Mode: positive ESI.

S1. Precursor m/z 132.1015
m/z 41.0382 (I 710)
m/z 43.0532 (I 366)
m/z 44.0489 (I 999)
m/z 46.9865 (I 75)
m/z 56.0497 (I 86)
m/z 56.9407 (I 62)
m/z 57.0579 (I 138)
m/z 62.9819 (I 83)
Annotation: [M+H]+ of C6H13NO2; a weak lead is Leucine, CC(C)CC(N)C(=O)O or something close to it. Estimated probability 0.63. tR 112 s.
Peaks: 56.0497 C3H6N+ loss of C3H8O2 | 44.0489 C2H6N+ loss of C4H8O2 | 43.0532 C3H7+ loss of C3H7NO2 | 41.0382 C3H5+ loss of C3H9NO2
Candidates for C6H13NO2 [M+H]+, with the chance of each: Leucine, CC(C)CC(N)C(=O)O 0.63 | Isoleucine, CCC(C)C(N)C(=O)O 0.05 | something else 0.32

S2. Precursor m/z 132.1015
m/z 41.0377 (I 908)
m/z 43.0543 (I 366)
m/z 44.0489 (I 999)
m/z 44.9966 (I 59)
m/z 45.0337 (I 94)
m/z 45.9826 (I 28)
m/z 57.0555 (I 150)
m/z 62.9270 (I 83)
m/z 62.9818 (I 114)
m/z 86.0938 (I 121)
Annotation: Likely Leucine, CC(C)CC(N)C(=O)O or a close isomer (C6H13NO2, [M+H]+). Class: Carboxylic acids and derivatives. Estimated probability 0.71. tR 116 s.
Peaks: 45.0337 C2H5O+ loss of C4H9NO | 44.9966 CHO2+ loss of C5H13N | 44.0489 C2H6N+ loss of C4H8O2 | 43.0543 C3H7+ loss of C3H7NO2 | 41.0377 C3H5+ loss of C3H9NO2
Candidates for C6H13NO2 [M+H]+, with the chance of each: Leucine, CC(C)CC(N)C(=O)O 0.71 | Norleucine, CCCCC(N)C(=O)O 0.03 | something else 0.26

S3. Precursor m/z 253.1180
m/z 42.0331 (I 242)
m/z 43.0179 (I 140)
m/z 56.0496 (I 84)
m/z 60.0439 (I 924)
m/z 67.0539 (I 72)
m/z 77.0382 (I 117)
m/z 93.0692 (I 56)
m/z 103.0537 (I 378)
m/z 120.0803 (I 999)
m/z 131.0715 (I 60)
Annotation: Likely Ser-phe, NC(CO)C(=O)NC(Cc1ccccc1)C(=O)O or a close isomer (C12H16N2O4, [M+H]+). Estimated probability 0.75. tR 116 s.
Peaks: 120.0803 C8H10N+ | 103.0537 C8H7+ | 93.0692 C7H9+ | 77.0382 C6H5+ | 67.0539 C5H7+ | 60.0439 C2H6NO+ | 56.0496 C3H6N+ | 43.0179 C2H3O+ | 42.0331 C2H4N+
Candidates for C12H16N2O4 [M+H]+, with the chance of each: Ser-phe, NC(CO)C(=O)NC(Cc1ccccc1)C(=O)O 0.75 | something else 0.25

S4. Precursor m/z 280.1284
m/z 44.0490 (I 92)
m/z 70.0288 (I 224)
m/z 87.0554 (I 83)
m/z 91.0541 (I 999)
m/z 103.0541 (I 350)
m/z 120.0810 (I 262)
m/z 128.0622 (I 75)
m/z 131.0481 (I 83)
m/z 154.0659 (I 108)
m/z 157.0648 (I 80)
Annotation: Likely asparaginyl-phenylalanine, NC(=O)CC(N)C(=O)NC(Cc1ccccc1)C(=O)O or a close isomer (C13H17N3O4, [M+H]+). Estimated probability 0.76. tR 117 s.
Peaks: 157.0648 C11H9O+ | 154.0659 C11H8N+ | 131.0481 C9H7O+ | 120.0810 C8H10N+ | 103.0541 C8H7+ | 91.0541 C7H7+ | 87.0554 C3H7N2O+ | 70.0288 C3H4NO+ | 44.0490 C2H6N+
Candidates for C13H17N3O4 [M+H]+, with the chance of each: asparaginyl-phenylalanine, NC(=O)CC(N)C(=O)NC(Cc1ccccc1)C(=O)O 0.76 | something else 0.24

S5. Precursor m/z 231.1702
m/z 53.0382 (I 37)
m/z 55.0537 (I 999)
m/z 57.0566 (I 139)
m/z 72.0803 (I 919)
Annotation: [M+H]+ of C11H22N2O3; a weak lead is Valylleucine, CC(C)CC(NC(=O)C(N)C(C)C)C(=O)O or something close to it. Class: Carboxylic acids and derivatives. Estimated probability 0.60. tR 119 s.
Peaks: 72.0803 C4H10N+ | 55.0537 C4H7+
Candidates for C11H22N2O3 [M+H]+, with the chance of each: Valylleucine, CC(C)CC(NC(=O)C(N)C(C)C)C(=O)O 0.60 | ValylIsoleucine, CCC(C)C(NC(=O)C(N)C(C)C)C(=O)O 0.04 | something else 0.36

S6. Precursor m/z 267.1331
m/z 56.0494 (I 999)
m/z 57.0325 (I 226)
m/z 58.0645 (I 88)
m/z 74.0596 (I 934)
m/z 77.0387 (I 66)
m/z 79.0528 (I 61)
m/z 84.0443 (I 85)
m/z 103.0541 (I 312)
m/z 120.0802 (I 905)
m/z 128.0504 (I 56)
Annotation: Likely H-Thr-Phe-OH, CC(O)C(N)C(=O)NC(Cc1ccccc1)C(=O)O or a close isomer (C13H18N2O4, [M+H]+). Class: Carboxylic acids and derivatives. Estimated probability 0.86. tR 120 s.
Peaks: 128.0504 C9H6N+ | 120.0802 C8H10N+ | 103.0541 C8H7+ | 84.0443 C4H6NO+ | 77.0387 C6H5+ | 74.0596 C3H8NO+ | 58.0645 C3H8N+ | 57.0325 C3H5O+ | 56.0494 C3H6N+
Candidates for C13H18N2O4 [M+H]+, with the chance of each: H-Thr-Phe-OH, CC(O)C(N)C(=O)NC(Cc1ccccc1)C(=O)O 0.86 | something else 0.14

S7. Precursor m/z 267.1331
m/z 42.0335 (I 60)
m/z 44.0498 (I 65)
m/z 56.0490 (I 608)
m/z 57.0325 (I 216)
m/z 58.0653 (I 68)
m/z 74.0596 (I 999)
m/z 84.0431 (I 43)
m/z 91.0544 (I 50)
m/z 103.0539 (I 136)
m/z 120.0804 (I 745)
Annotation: Likely H-Thr-Phe-OH, CC(O)C(N)C(=O)NC(Cc1ccccc1)C(=O)O or a close isomer (C13H18N2O4, [M+H]+). Class: Carboxylic acids and derivatives. Estimated probability 0.89. tR 122 s.
Peaks: 120.0804 C8H10N+ | 103.0539 C8H7+ | 91.0544 C7H7+ | 74.0596 C3H8NO+ | 58.0653 C3H8N+ | 57.0325 C3H5O+ | 56.0490 C3H6N+ | 44.0498 C2H6N+ | 42.0335 C2H4N+
Candidates for C13H18N2O4 [M+H]+, with the chance of each: H-Thr-Phe-OH, CC(O)C(N)C(=O)NC(Cc1ccccc1)C(=O)O 0.89 | something else 0.11

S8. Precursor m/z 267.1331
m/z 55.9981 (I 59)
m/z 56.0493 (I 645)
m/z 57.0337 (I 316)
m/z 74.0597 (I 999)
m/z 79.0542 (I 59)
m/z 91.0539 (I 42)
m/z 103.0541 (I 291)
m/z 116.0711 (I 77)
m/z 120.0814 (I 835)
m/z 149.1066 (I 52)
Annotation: Likely H-Thr-Phe-OH, CC(O)C(N)C(=O)NC(Cc1ccccc1)C(=O)O or a close isomer (C13H18N2O4, [M+H]+). Estimated probability 0.87. tR 123 s.
Peaks: 149.1066 C9H13N2+ | 120.0814 C8H10N+ | 116.0711 C5H10NO2+ | 103.0541 C8H7+ | 91.0539 C7H7+ | 79.0542 C6H7+ | 74.0597 C3H8NO+ | 57.0337 C3H5O+ | 56.0493 C3H6N+
Candidates for C13H18N2O4 [M+H]+, with the chance of each: H-Thr-Phe-OH, CC(O)C(N)C(=O)NC(Cc1ccccc1)C(=O)O 0.87 | something else 0.13

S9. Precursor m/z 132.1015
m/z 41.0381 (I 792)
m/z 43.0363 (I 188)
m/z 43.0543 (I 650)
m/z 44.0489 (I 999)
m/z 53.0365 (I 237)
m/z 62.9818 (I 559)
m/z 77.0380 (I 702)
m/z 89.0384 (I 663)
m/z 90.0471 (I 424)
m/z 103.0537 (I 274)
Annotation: The ion is C6H14NO2+. This scan alone may not settle the call. Much of the strong signal is not assigned to this ion. tR 124 s.

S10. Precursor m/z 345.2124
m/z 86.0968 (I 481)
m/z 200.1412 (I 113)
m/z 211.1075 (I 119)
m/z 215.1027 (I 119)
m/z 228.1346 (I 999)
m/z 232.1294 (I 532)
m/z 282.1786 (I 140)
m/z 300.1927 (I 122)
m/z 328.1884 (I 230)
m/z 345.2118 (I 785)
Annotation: [M+H]+ of C15H28N4O5; a weak lead is Ile-Asn-Val, CCC(C)C(N)C(=O)NC(CC(N)=O)C(=O)NC(C(=O)O)C(C)C or something close to it. Estimated probability 0.51. tR 125 s.
Peaks: 345.2118 C15H29N4O5+ precursor | 328.1884 C15H26N3O5+ loss of NH3 | 300.1927 C14H26N3O4+ loss of CH3NO | 232.1294 C9H18N3O4+ | 228.1346 C10H18N3O3+ | 215.1027 C9H15N2O4+ | 211.1075 C10H15N2O3+ | 86.0968 C5H12N+
Candidates for C15H28N4O5 [M+H]+, with the chance of each: Ile-Asn-Val, CCC(C)C(N)C(=O)NC(CC(N)=O)C(=O)NC(C(=O)O)C(C)C 0.38 | Leu-Asn-Val, CC(C)CC(N)C(=O)NC(CC(N)=O)C(=O)NC(C(=O)O)C(C)C 0.07 | something else 0.55

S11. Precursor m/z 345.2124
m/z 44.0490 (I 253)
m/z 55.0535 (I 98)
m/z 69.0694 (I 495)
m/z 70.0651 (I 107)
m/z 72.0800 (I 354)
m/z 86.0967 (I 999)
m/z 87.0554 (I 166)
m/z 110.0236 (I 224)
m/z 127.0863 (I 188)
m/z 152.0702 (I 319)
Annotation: Best ion formula, uncertain: C15H29N4O5+. Estimated probability 0.54. tR 125 s.
Peaks: 152.0702 C8H10NO2+ | 127.0863 C6H11N2O+ | 110.0236 C5H4NO2+ | 87.0554 C3H7N2O+ | 86.0967 C5H12N+ | 72.0800 C4H10N+ | 70.0651 C4H8N+ | 69.0694 C5H9+ | 55.0535 C4H7+ | 44.0490 C2H6N+
Candidates for C15H28N4O5 [M+H]+, with the chance of each: Ile-Asn-Val, CCC(C)C(N)C(=O)NC(CC(N)=O)C(=O)NC(C(=O)O)C(C)C 0.16 | Leu-Asn-Val, CC(C)CC(N)C(=O)NC(CC(N)=O)C(=O)NC(C(=O)O)C(C)C 0.12 | Val-Asn-Ile, CCC(C)C(NC(=O)C(CC(N)=O)NC(=O)C(N)C(C)C)C(=O)O 0.06 | Asn-Val-Ile, CCC(C)C(NC(=O)C(NC(=O)C(N)CC(N)=O)C(C)C)C(=O)O 0.03 | something else 0.63

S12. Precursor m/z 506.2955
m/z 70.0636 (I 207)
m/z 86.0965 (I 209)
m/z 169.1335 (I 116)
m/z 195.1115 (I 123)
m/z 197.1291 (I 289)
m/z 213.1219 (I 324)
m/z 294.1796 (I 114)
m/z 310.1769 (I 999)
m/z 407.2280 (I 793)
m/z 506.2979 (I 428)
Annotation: Ion C25H40N5O6+, likely [M+H]+ of C25H39N5O6; structure open. Class: Polypeptides. This scan alone may not settle the call. Estimated probability 0.93. tR 125 s.
Peaks: 506.2979 C25H40N5O6+ precursor | 407.2280 C20H31N4O5+ loss of C5H9NO | 310.1769 C15H24N3O4+ | 294.1796 C15H24N3O3+ | 197.1291 C10H17N2O2+ | 169.1335 C9H17N2O+ | 86.0965 C5H12N+
Candidates for C25H39N5O6 [M+H]+, with the chance of each: CC(C)C(N)C(=O)N1CCCC1C(=O)N1CCCC1C(=O)N1CCCC1C(=O)N1CCCC1C(=O)O (in silico) 0.18 | something else 0.82

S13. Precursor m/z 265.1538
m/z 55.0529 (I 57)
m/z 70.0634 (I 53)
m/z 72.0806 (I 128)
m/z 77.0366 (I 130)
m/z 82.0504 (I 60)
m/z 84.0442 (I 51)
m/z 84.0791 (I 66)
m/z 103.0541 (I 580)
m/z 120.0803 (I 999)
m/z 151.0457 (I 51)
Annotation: [M+H]+ of C14H20N2O3; a weak lead is Phenylalanylvaline, CC(C)C(NC(=O)C(N)Cc1ccccc1)C(=O)O or something close to it. Class: Carboxylic acids and derivatives. Estimated probability 0.63. tR 127 s.
Peaks: 120.0803 C8H10N+ | 103.0541 C8H7+ | 84.0442 C4H6NO+ | 72.0806 C4H10N+
Candidates for C14H20N2O3 [M+H]+, with the chance of each: Phenylalanylvaline, CC(C)C(NC(=O)C(N)Cc1ccccc1)C(=O)O 0.63 | something else 0.37

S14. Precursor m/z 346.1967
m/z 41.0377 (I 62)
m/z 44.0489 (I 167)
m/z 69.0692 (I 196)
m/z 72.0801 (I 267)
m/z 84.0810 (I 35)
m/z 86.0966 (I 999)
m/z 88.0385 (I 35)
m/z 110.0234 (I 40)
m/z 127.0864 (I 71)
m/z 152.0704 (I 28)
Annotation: [M+H]+ of C15H27N3O6; a weak lead is Ile-Asp-Val, CCC(C)C(N)C(=O)NC(CC(=O)O)C(=O)NC(C(=O)O)C(C)C or something close to it. Class: Polypeptides. Estimated probability 0.62. tR 128 s.
Peaks: 127.0864 C6H11N2O+ | 110.0234 C5H4NO2+ | 86.0966 C5H12N+ | 72.0801 C4H10N+ | 69.0692 C5H9+ | 44.0489 C2H6N+ | 41.0377 C3H5+
Candidates for C15H27N3O6 [M+H]+, with the chance of each: Ile-Asp-Val, CCC(C)C(N)C(=O)NC(CC(=O)O)C(=O)NC(C(=O)O)C(C)C 0.62 | something else 0.38

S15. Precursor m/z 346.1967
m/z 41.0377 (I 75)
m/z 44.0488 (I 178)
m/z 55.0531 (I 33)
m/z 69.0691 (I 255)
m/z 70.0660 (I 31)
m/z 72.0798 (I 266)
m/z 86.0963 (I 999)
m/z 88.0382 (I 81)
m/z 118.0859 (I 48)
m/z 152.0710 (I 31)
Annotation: [M+H]+ of C15H27N3O6; a weak lead is Ile-Asp-Val, CCC(C)C(N)C(=O)NC(CC(=O)O)C(=O)NC(C(=O)O)C(C)C or something close to it. Class: Polypeptides. Estimated probability 0.62. tR 129 s.
Peaks: 118.0859 C5H12NO2+ | 88.0382 C3H6NO2+ | 86.0963 C5H12N+ | 72.0798 C4H10N+ | 69.0691 C5H9+ | 44.0488 C2H6N+ | 41.0377 C3H5+
Candidates for C15H27N3O6 [M+H]+, with the chance of each: Ile-Asp-Val, CCC(C)C(N)C(=O)NC(CC(=O)O)C(=O)NC(C(=O)O)C(C)C 0.62 | something else 0.38

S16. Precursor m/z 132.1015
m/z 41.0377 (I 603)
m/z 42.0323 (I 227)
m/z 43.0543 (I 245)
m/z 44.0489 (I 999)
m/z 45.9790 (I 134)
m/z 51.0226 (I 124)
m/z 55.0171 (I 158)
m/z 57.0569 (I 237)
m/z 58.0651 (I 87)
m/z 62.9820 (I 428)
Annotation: [M+H]+ of C6H13NO2; a weak lead is Leucine, CC(C)CC(N)C(=O)O or something close to it. Class: Carboxylic acids and derivatives. Estimated probability 0.62. tR 131 s.
Peaks: 58.0651 C3H8N+ loss of C3H6O2 | 55.0171 C3H3O+ loss of C3H11NO | 51.0226 C4H3+ loss of C2H11NO2 | 44.0489 C2H6N+ loss of C4H8O2 | 43.0543 C3H7+ loss of C3H7NO2 | 41.0377 C3H5+ loss of C3H9NO2
Candidates for C6H13NO2 [M+H]+, with the chance of each: Leucine, CC(C)CC(N)C(=O)O 0.62 | Isoleucine, CCC(C)C(N)C(=O)O 0.05 | something else 0.33

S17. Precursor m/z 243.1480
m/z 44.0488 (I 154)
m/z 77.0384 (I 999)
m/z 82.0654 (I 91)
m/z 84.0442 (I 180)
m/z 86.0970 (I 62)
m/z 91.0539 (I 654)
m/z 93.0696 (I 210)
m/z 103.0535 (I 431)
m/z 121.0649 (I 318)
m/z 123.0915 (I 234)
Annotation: Best ion formula, uncertain: C15H19N2O+. This scan alone may not settle the call. Estimated probability 0.89. tR 133 s.
Peaks: 123.0915 C7H11N2+ | 121.0649 C8H9O+ | 103.0535 C8H7+ | 93.0696 C7H9+ | 91.0539 C7H7+ | 86.0970 C5H12N+ | 84.0442 C4H6NO+ | 82.0654 C5H8N+ | 77.0384 C6H5+ | 44.0488 C2H6N+

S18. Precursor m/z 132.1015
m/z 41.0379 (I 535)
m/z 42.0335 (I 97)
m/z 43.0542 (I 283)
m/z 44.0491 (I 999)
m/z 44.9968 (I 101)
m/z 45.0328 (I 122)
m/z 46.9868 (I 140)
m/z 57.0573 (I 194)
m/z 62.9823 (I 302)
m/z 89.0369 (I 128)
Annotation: [M+H]+ of C6H13NO2; a weak lead is Leucine, CC(C)CC(N)C(=O)O or something close to it. Class: Carboxylic acids and derivatives. Estimated probability 0.63. tR 135 s.
Peaks: 45.0328 C2H5O+ loss of C4H9NO | 44.9968 CHO2+ loss of C5H13N | 44.0491 C2H6N+ loss of C4H8O2 | 43.0542 C3H7+ loss of C3H7NO2 | 42.0335 C2H4N+ loss of C4H10O2 | 41.0379 C3H5+ loss of C3H9NO2
Candidates for C6H13NO2 [M+H]+, with the chance of each: Leucine, CC(C)CC(N)C(=O)O 0.63 | Isoleucine, CCC(C)C(N)C(=O)O 0.05 | something else 0.32

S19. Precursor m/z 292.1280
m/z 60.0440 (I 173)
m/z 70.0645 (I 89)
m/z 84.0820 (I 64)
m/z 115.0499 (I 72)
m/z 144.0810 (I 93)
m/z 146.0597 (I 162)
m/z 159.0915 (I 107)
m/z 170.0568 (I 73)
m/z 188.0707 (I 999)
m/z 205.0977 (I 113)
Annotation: Likely NC(CO)C(=O)NC(Cc1c[nH]c2ccccc12)C(=O)O or a close isomer (C14H17N3O4, [M+H]+). Class: Carboxylic acids and derivatives. Estimated probability 0.71. tR 136 s.
Peaks: 205.0977 C11H13N2O2+ loss of C3H5NO2 | 188.0707 C11H10NO2+ | 159.0915 C10H11N2+ | 146.0597 C9H8NO+ | 144.0810 C10H10N+ | 115.0499 C4H7N2O2+ | 70.0645 C4H8N+ | 60.0440 C2H6NO+
Candidates for C14H17N3O4 [M+H]+, with the chance of each: NC(CO)C(=O)NC(Cc1c[nH]c2ccccc12)C(=O)O 0.71 | something else 0.29

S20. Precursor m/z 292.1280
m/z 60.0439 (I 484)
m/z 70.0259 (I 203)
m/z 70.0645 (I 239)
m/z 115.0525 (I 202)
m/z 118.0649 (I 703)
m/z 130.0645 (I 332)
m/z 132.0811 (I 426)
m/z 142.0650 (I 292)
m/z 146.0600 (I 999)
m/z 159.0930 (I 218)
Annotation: Likely NC(CO)C(=O)NC(Cc1c[nH]c2ccccc12)C(=O)O or a close isomer (C14H17N3O4, [M+H]+). Class: Carboxylic acids and derivatives. Estimated probability 0.70. tR 136 s.
Peaks: 146.0600 C9H8NO+ | 142.0650 C10H8N+ | 132.0811 C9H10N+ | 130.0645 C9H8N+ | 118.0649 C8H8N+ | 70.0645 C4H8N+ | 60.0439 C2H6NO+
Candidates for C14H17N3O4 [M+H]+, with the chance of each: NC(CO)C(=O)NC(Cc1c[nH]c2ccccc12)C(=O)O 0.70 | something else 0.30

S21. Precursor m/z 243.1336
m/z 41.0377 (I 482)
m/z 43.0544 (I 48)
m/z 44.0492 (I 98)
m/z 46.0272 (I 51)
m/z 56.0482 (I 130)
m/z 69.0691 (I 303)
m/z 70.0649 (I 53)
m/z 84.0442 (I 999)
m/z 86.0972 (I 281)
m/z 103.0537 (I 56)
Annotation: Ion C11H19N2O4+, likely [M+H]+ of C11H18N2O4; structure open. Class: Carboxylic acids and derivatives. Estimated probability 0.72. tR 140 s.
Peaks: 103.0537 C8H7+ | 86.0972 C5H12N+ | 84.0442 C4H6NO+ | 70.0649 C4H8N+ | 69.0691 C5H9+ | 44.0492 C2H6N+ | 43.0544 C3H7+ | 41.0377 C3H5+
Candidates, with the chance of each: Pyroglutamylleucine, CC(C)CC(NC(=O)C1CCC(=O)N1)C(=O)O as [M+H]+ 0.16 | CC(C)CC1NC(=O)C(CCC(=O)O)NC1=O as [M+H]+ 0.04 | Glu-Leu, CC(C)CC(NC(=O)C(N)CCC(=O)O)C(=O)O as [M+H-H2O]+ 0.03 | something else 0.77

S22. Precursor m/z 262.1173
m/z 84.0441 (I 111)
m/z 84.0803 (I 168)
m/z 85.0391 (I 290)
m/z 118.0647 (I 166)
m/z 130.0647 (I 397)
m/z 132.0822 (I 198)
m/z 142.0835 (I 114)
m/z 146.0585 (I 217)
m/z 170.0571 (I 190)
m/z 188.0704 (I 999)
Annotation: [M+H]+ of C13H15N3O3; a weak lead is Glycyl-tryptophan, NCC(=O)NC(Cc1c[nH]c2ccccc12)C(=O)O or something close to it. Class: Carboxylic acids and derivatives. Estimated probability 0.69. tR 140 s.
Peaks: 188.0704 C11H10NO2+ loss of C2H6N2O | 130.0647 C9H8N+ | 118.0647 C8H8N+ | 85.0391 C3H5N2O+ | 84.0803 C5H10N+ | 84.0441 C4H6NO+
Candidates for C13H15N3O3 [M+H]+, with the chance of each: Glycyl-tryptophan, NCC(=O)NC(Cc1c[nH]c2ccccc12)C(=O)O 0.69 | something else 0.31

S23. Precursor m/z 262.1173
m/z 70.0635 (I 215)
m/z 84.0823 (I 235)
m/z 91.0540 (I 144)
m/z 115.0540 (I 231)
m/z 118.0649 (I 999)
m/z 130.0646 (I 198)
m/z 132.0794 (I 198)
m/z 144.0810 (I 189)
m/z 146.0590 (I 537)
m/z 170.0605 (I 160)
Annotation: [M+H]+ of C13H15N3O3; a weak lead is Glycyl-tryptophan, NCC(=O)NC(Cc1c[nH]c2ccccc12)C(=O)O or something close to it. Class: Carboxylic acids and derivatives. Estimated probability 0.52. tR 140 s.
Peaks: 170.0605 C11H8NO+ loss of C2H8N2O2 | 146.0590 C9H8NO+ | 144.0810 C10H10N+ | 130.0646 C9H8N+ | 118.0649 C8H8N+ | 115.0540 C9H7+ | 91.0540 C7H7+
Candidates for C13H15N3O3 [M+H]+, with the chance of each: Glycyl-tryptophan, NCC(=O)NC(Cc1c[nH]c2ccccc12)C(=O)O 0.52 | 3-(1H-indol-3-yl)-2-(methylcarbamoylamino)propanoic acid, CNC(=O)NC(Cc1c[nH]c2ccccc12)C(=O)O 0.05 | something else 0.43

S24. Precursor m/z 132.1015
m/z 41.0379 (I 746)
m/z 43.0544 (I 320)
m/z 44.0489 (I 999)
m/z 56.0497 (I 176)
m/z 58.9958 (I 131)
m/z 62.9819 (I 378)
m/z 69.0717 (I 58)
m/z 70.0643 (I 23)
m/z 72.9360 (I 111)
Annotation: [M+H]+ of C6H13NO2; a weak lead is Leucine, CC(C)CC(N)C(=O)O or something close to it. Estimated probability 0.63. tR 142 s.
Peaks: 56.0497 C3H6N+ loss of C3H8O2 | 44.0489 C2H6N+ loss of C4H8O2 | 43.0544 C3H7+ loss of C3H7NO2 | 41.0379 C3H5+ loss of C3H9NO2
Candidates for C6H13NO2 [M+H]+, with the chance of each: Leucine, CC(C)CC(N)C(=O)O 0.63 | Isoleucine, CCC(C)C(N)C(=O)O 0.05 | something else 0.32

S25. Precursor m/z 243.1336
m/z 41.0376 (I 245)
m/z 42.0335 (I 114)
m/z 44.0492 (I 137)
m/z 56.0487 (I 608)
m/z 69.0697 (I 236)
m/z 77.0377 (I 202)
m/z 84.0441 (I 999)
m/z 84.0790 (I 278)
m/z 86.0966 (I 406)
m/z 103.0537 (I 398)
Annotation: Best ion formula, uncertain: C11H19N2O4+. Class: Carboxylic acids and derivatives. Estimated probability 0.81. tR 142 s.
Peaks: 103.0537 C8H7+ | 86.0966 C5H12N+ | 84.0441 C4H6NO+ | 77.0377 C6H5+ | 69.0697 C5H9+ | 56.0487 C3H6N+ | 44.0492 C2H6N+ | 42.0335 C2H4N+ | 41.0376 C3H5+
Candidates, with the chance of each: Pyroglutamylleucine, CC(C)CC(NC(=O)C1CCC(=O)N1)C(=O)O as [M+H]+ 0.15 | CC(C)CC1NC(=O)C(CCC(=O)O)NC1=O as [M+H]+ 0.04 | Glu-Leu, CC(C)CC(NC(=O)C(N)CCC(=O)O)C(=O)O as [M+H-H2O]+ 0.03 | something else 0.78

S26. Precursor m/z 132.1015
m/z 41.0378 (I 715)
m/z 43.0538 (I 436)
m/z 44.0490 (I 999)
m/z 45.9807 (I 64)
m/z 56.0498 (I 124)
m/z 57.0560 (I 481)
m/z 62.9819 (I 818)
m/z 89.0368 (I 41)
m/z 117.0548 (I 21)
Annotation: [M+H]+ of C6H13NO2; a weak lead is Leucine, CC(C)CC(N)C(=O)O or something close to it. Estimated probability 0.64. tR 144 s.
Peaks: 56.0498 C3H6N+ loss of C3H8O2 | 44.0490 C2H6N+ loss of C4H8O2 | 43.0538 C3H7+ loss of C3H7NO2 | 41.0378 C3H5+ loss of C3H9NO2
Candidates for C6H13NO2 [M+H]+, with the chance of each: Leucine, CC(C)CC(N)C(=O)O 0.64 | Isoleucine, CCC(C)C(N)C(=O)O 0.05 | something else 0.31

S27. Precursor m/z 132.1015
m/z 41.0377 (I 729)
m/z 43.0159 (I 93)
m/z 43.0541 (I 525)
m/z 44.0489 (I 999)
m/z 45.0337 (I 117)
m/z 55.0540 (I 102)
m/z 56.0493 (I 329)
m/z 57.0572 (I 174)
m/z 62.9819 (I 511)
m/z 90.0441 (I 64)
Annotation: [M+H]+ of C6H13NO2; a weak lead is Leucine, CC(C)CC(N)C(=O)O or something close to it. Estimated probability 0.64. tR 146 s.
Peaks: 56.0493 C3H6N+ loss of C3H8O2 | 55.0540 C4H7+ loss of C2H7NO2 | 45.0337 C2H5O+ loss of C4H9NO | 44.0489 C2H6N+ loss of C4H8O2 | 43.0541 C3H7+ loss of C3H7NO2 | 41.0377 C3H5+ loss of C3H9NO2
Candidates for C6H13NO2 [M+H]+, with the chance of each: Leucine, CC(C)CC(N)C(=O)O 0.64 | Isoleucine, CCC(C)C(N)C(=O)O 0.05 | something else 0.31

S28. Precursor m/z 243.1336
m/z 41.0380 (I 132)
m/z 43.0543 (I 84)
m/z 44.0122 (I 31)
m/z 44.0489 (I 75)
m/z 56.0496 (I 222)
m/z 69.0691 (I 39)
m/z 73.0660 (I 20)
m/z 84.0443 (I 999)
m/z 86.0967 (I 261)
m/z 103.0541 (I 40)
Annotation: Ion C11H19N2O4+, likely [M+H]+ of C11H18N2O4; structure open. Estimated probability 0.72. tR 147 s.
Peaks: 103.0541 C8H7+ | 86.0967 C5H12N+ | 84.0443 C4H6NO+ | 56.0496 C3H6N+ | 44.0489 C2H6N+ | 43.0543 C3H7+ | 41.0380 C3H5+
Candidates, with the chance of each: Pyroglutamylleucine, CC(C)CC(NC(=O)C1CCC(=O)N1)C(=O)O as [M+H]+ 0.16 | CC(C)CC1NC(=O)C(CCC(=O)O)NC1=O as [M+H]+ 0.04 | Glu-Leu, CC(C)CC(NC(=O)C(N)CCC(=O)O)C(=O)O as [M+H-H2O]+ 0.03 | something else 0.77

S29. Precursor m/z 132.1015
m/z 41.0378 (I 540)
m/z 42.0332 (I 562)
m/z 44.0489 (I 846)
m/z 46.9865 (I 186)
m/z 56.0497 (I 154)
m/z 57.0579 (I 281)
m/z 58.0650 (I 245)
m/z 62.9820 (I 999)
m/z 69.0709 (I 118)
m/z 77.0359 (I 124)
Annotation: [M+H]+ of C6H13NO2; a weak lead is Leucine, CC(C)CC(N)C(=O)O or something close to it. Class: Carboxylic acids and derivatives. Estimated probability 0.62. tR 147 s.
Peaks: 69.0709 C5H9+ loss of CH5NO2 | 58.0650 C3H8N+ loss of C3H6O2 | 56.0497 C3H6N+ loss of C3H8O2 | 44.0489 C2H6N+ loss of C4H8O2 | 42.0332 C2H4N+ loss of C4H10O2 | 41.0378 C3H5+ loss of C3H9NO2
Candidates for C6H13NO2 [M+H]+, with the chance of each: Leucine, CC(C)CC(N)C(=O)O 0.62 | Isoleucine, CCC(C)C(N)C(=O)O 0.05 | something else 0.33

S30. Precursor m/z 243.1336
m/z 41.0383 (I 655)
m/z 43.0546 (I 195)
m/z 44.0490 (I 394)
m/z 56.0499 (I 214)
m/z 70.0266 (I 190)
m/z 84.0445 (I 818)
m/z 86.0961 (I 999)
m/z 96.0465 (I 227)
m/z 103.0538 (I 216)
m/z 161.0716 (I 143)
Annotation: Best ion formula, uncertain: C11H19N2O4+. Class: Carboxylic acids and derivatives. Estimated probability 0.81. tR 149 s.
Peaks: 161.0716 C9H9N2O+ loss of C2H10O3 | 103.0538 C8H7+ | 86.0961 C5H12N+ | 84.0445 C4H6NO+ | 56.0499 C3H6N+ | 44.0490 C2H6N+ | 43.0546 C3H7+ | 41.0383 C3H5+
Candidates, with the chance of each: Pyroglutamylleucine, CC(C)CC(NC(=O)C1CCC(=O)N1)C(=O)O as [M+H]+ 0.15 | CC(C)CC1NC(=O)C(CCC(=O)O)NC1=O as [M+H]+ 0.04 | Glu-Leu, CC(C)CC(NC(=O)C(N)CCC(=O)O)C(=O)O as [M+H-H2O]+ 0.03 | something else 0.78

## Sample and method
Organism or sample type: Penicillium atrosanguineum
MS platform: 6545 Q-TOF LC/MS
Preparation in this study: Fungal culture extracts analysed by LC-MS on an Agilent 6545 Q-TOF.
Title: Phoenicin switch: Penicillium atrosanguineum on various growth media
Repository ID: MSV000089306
